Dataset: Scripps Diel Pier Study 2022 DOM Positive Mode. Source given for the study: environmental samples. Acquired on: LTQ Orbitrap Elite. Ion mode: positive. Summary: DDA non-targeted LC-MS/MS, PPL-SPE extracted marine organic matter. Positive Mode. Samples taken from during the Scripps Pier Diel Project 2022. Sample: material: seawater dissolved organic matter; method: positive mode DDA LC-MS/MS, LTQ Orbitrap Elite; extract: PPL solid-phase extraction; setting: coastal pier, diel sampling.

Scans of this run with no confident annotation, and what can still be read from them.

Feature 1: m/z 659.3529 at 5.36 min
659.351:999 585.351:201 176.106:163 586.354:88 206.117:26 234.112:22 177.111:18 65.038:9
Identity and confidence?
Mass differences fit C2H2O3 to 585.351. Tentative formulas, best first: C36H55N2O5S2+, score 0.09. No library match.

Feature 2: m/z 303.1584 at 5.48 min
303.157:999[precursor] 243.136:211[C16H19O2+ loss of C2H4O2] 245.116:167[C15H17O3+ loss of C3H6O] 69.033:127[C4H5O+] 285.150:123 219.102:71[C13H15O3+ loss of C5H8O] 257.128:69 217.123:66 285.123:63 261.149:63
Best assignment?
The ion is C18H23O4+. This scan alone may not settle the call.

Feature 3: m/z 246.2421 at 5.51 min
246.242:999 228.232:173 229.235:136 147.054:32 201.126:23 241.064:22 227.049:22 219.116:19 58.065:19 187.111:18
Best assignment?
The ion is C14H32NO2+.

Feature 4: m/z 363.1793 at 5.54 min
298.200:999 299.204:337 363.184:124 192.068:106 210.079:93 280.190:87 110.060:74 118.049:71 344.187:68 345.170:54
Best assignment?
Ion C20H27O6+, likely [M+H]+ of C20H26O6; structure open. Some main peaks are unassigned, so the spectrum may be mixed.

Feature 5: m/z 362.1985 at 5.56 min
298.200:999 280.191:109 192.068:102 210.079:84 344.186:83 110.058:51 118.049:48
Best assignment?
Tentative formulas, best first: C17H32NO5S+, score 0.52. If right, neutral C17H31NO5S, [M+H]+. If C17H32NO5S+: fragments: 344.186 C17H30NO4S+, 298.200 C16H28NO4+, 280.191 C16H26NO3+, 210.079 C7H16NO4S+, 192.068 C7H14NO3S+, 118.049 C4H8NO3+. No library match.

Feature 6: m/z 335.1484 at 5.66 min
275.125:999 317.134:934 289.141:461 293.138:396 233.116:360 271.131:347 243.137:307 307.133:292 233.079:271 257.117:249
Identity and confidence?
Mass differences fit C2H2O to 293.138, CH2O2 to 289.141, CH2O2 + H2O to 271.131. No confident formula. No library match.

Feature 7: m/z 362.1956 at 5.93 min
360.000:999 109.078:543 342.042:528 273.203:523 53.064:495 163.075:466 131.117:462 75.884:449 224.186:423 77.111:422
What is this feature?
The ion is C20H28NO5+. This scan alone may not settle the call.

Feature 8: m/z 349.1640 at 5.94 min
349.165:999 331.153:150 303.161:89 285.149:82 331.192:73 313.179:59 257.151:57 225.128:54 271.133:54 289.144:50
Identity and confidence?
Mass differences fit H2O to 331.153. No confident formula. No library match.

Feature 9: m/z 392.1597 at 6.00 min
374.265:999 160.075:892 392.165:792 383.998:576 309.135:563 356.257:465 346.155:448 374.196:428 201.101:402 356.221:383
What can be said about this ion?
The ion is C22H22N3O4+. This scan alone may not settle the call.

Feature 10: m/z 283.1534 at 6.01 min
223.133:999[C13H19O3+ loss of C2H4O2] 181.085:795[C10H13O3+] 225.111:564[C12H17O4+ loss of C3H6O] 181.121:470[C11H17O2+] 265.139:457 255.136:429 237.128:412 205.122:404[C13H17O2+ loss of C2H6O3] 207.101:376[C12H15O3+ loss of C3H8O2] 113.059:339[C6H9O2+]
Best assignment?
The ion is C15H23O5+. This scan alone may not settle the call.

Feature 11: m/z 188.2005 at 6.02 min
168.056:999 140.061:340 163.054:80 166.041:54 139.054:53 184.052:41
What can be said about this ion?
The ion is C11H26NO+. This scan alone may not settle the call.

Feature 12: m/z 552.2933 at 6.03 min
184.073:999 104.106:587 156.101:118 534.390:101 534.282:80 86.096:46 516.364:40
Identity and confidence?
Low-mass fragments fit 156.101 C8H14NO2+, 104.106 C5H14NO+. Commonly read as 104.106 (choline), though other structures fit. No confident formula. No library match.

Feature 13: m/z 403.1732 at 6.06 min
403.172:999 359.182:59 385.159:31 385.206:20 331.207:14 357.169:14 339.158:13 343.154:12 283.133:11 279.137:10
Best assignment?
Mass differences fit CO2 to 359.182. No confident formula. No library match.

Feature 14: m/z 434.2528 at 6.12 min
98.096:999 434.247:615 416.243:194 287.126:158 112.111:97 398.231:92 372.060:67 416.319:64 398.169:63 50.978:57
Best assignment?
Tentative formulas, best first: C24H36NO6+, score 0.93. If right, neutral C24H35NO6, [M+H]+. If C24H36NO6+: peaks explained: 416.243 C24H34NO5+, 398.231 C24H32NO4+, 287.126 C17H19O4+, 112.111 C7H14N+, 98.096 C6H12N+. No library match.

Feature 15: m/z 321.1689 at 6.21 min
321.169:999[precursor] 303.158:148[C18H23O4+ loss of H2O] 235.132:133[C14H19O3+ loss of C4H6O2] 285.149:39 293.121:33 293.154:32 275.168:30 261.149:27 153.091:27[C9H13O2+] 151.075:25[C9H11O2+]
Annotation?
Ion C18H25O5+, likely [M+H]+ of C18H24O5; structure open.

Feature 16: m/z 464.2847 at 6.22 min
121.064:999[C8H9O+] 165.091:720[C10H13O2+] 133.085:593[C6H13O3+] 89.059:560[C4H9O2+] 209.116:224[C12H17O3+] 177.112:108[C8H17O4+] 147.080:107[C10H11O+] 139.075:76[C8H11O2+] 87.044:69[C4H7O2+] 107.070:45[C4H11O3+]
Best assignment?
[M+NH4]+ of C22H38O9; best candidate, uncertain: OCCOCCOCCOCCOCCOCCOCCOCCOc1ccccc1. Class: Phenol ethers.
Candidates for C22H38O9 [M+NH4]+, with the chance of each: 0.66 OCCOCCOCCOCCOCCOCCOCCOCCOc1ccccc1; 0.34 none of these

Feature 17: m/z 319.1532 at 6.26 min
319.153:999[precursor] 301.143:223[C18H21O4+ loss of H2O] 273.147:171[C17H21O3+ loss of CH2O2] 301.179:156 259.131:134[C16H19O3+ loss of C2H4O2] 209.132:101[C16H17+] 255.137:96[C17H19O2+ loss of CH2O2 + H2O] 283.168:72 241.121:70[C16H17O2+ loss of C2H6O3] 231.136:67[C15H19O2+ loss of C3H4O3]
Annotation?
Ion C18H23O5+, likely [M+H]+ of C18H22O5; structure open.

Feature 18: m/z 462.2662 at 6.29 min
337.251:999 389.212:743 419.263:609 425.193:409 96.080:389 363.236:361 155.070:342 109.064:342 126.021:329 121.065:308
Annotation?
Ion formula probably C26H40NO4S+.

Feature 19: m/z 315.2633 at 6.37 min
212.200:999[C13H26NO+ (piece *CCCNC(=O)CCCCCCCCC)] 269.153:91 297.149:87 255.138:47 297.184:47
Annotation?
Likely 2-[3-(decanoylamino)propyl-dimethylazaniumyl]acetate, CCCCCCCCCC(=O)NCCC[N+](C)(C)CC(=O)[O-] (C17H34N2O3, [M+H]+).
Candidates for C17H34N2O3 [M+H]+, with the chance of each: 0.71 2-[3-(decanoylamino)propyl-dimethylazaniumyl]acetate, CCCCCCCCCC(=O)NCCC[N+](C)(C)CC(=O)[O-]; 0.29 none of these

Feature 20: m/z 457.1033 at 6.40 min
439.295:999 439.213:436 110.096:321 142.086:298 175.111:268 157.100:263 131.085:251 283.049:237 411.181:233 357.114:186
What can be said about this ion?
Low-mass fragments fit 157.100 C12H13+, 142.086 C7H12NO2+, 131.085 C10H11+, 110.096 C7H12N+. No confident formula. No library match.

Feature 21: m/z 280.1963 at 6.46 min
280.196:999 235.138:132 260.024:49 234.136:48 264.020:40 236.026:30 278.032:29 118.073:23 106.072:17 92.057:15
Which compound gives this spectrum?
Ion formula probably C20H24N+. The selected precursor is its M+2 isotope peak.

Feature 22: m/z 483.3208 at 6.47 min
483.320:999[precursor] 466.315:375[C29H42N2O3+•] 465.310:47[C29H41N2O3+ loss of H2O]
Which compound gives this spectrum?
Ion formula probably C29H43N2O4+.

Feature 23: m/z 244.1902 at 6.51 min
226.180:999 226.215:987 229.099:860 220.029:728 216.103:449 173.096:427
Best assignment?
Ion formula probably C13H26NO3+. This scan alone may not settle the call.

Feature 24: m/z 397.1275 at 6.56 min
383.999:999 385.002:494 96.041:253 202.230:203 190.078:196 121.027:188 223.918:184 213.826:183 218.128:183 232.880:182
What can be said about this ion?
Ion formula probably C22H21O7+. This scan alone may not settle the call.

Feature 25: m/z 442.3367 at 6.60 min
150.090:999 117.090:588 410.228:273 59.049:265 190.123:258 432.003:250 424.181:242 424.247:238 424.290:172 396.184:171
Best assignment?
Ion formula probably C21H48NO8+.

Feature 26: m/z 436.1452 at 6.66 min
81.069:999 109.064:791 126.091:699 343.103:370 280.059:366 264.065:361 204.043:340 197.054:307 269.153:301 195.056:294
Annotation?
Low-mass fragments fit 126.091 C7H12NO+, 109.064 C7H9O+, 81.069 C6H9+. No confident formula. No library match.

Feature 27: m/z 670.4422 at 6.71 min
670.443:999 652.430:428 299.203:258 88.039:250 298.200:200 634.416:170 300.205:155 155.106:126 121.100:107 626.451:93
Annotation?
Ion formula probably C36H62NO10+. The selected precursor is its M+2 isotope peak.

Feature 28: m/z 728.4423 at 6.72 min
121.064:999[C8H9O+] 165.090:561[C10H13O2+] 89.059:516[C4H9O2+] 133.085:427[C6H13O3+] 147.080:163[C10H11O+] 93.069:130[C7H9+] 87.043:118[C4H7O2+] 177.111:94[C8H17O4+] 209.116:92[C12H17O3+] 149.095:75[C10H13O+]
Which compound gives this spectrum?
[M+NH4]+ of C34H62O15; best candidate, uncertain: OCCOCCOCCOCCOCCOCCOCCOCCOCCOCCOCCOCCOCCOCCOc1ccccc1. Class: Phenol ethers.
Candidates for C34H62O15 [M+NH4]+, with the chance of each: 0.62 OCCOCCOCCOCCOCCOCCOCCOCCOCCOCCOCCOCCOCCOCCOc1ccccc1; 0.38 none of these

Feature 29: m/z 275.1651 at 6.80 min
275.163:999[precursor] 257.153:24[C17H21O2+ loss of H2O] 219.101:15[C13H15O3+ loss of C4H8] 201.091:13[C13H13O2+ loss of C4H10O] 239.142:11[C17H19O+ loss of 2 H2O] 215.143:7 161.097:6 260.120:6 229.236:6 191.107:5
Identity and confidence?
Ion C17H23O3+, likely [M+H]+ of C17H22O3; structure open.

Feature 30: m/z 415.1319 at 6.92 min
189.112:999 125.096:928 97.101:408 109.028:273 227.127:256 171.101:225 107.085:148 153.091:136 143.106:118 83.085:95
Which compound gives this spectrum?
Low-mass fragments fit 171.101 C9H15O3+, 153.091 C9H13O2+, 143.106 C8H15O2+, 125.096 C8H13O+, 107.085 C8H11+, 97.101 C7H13+, 83.085 C6H11+. No confident formula. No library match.

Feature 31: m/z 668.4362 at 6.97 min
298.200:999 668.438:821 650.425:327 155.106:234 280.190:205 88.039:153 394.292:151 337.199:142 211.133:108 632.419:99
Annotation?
Mass differences fit H2O to 650.425. Low-mass fragments fit 155.106 C9H15O2+, 88.039 C3H6NO2+. No confident formula. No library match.

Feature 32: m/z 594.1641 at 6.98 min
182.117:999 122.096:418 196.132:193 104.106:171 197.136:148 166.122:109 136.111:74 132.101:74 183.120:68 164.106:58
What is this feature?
Low-mass fragments fit 166.122 C10H16NO+, 164.106 C10H14NO+, 136.111 C9H14N+, 122.096 C8H12N+, 104.106 C5H14NO+. Commonly read as 104.106 (choline), though other structures fit. No confident formula. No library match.

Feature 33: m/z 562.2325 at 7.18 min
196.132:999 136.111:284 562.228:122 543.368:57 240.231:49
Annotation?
Tentative formulas, best first: C21H40NO16+, score 0.84. If C21H40NO16+: assigned ions: 240.231 C15H30NO+, 196.132 C11H18NO2+, 136.111 C9H14N+. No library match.

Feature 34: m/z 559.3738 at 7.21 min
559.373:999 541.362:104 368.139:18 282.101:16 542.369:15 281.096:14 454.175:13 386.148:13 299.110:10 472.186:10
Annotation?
Mass differences fit H2O to 541.362. Tentative formulas, best first: C32H51N2O6+, score 0.84. If right, neutral C32H50N2O6, [M+H]+. If C32H51N2O6+: fragment formulas: 541.362 C32H49N2O5+, 281.096 C21H13O+. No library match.
